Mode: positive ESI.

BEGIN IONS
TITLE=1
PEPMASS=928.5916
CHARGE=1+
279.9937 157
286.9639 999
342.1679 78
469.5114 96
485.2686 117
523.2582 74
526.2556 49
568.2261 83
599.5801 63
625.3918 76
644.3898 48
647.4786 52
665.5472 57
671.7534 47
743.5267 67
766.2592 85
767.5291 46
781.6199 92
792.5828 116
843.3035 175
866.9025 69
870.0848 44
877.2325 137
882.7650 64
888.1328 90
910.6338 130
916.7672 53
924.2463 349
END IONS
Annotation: Best ion formula, uncertain: C49H87NO13P+. This scan alone may not settle the call. Eluted at 15.8 min.

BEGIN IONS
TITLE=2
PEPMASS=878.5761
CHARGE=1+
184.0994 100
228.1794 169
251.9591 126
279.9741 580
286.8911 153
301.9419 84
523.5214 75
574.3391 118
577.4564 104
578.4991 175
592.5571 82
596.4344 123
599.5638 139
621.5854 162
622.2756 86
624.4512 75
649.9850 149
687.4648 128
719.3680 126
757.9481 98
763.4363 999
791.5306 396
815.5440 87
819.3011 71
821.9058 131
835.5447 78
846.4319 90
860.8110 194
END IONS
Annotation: Best ion formula, uncertain: C45H85NO13P+. This scan alone may not settle the call. Eluted at 15.8 min.

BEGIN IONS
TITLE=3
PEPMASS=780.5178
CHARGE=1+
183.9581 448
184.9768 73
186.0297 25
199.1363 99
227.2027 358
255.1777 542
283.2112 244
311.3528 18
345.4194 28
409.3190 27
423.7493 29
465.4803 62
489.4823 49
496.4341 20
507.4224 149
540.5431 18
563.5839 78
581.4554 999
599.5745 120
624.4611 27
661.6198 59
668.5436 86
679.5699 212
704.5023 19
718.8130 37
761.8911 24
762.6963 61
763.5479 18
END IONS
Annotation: A weak lead: PA 40:7;O, C43H71O9P, [M+NH4]+. Eluted at 15.7 min.

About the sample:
Species: Homo sapiens
MS platform: LTQ Orbitrap Velos
Sample metadata: treatment: mock infection; material: cells; strain: HEK293T-ACE2
Project: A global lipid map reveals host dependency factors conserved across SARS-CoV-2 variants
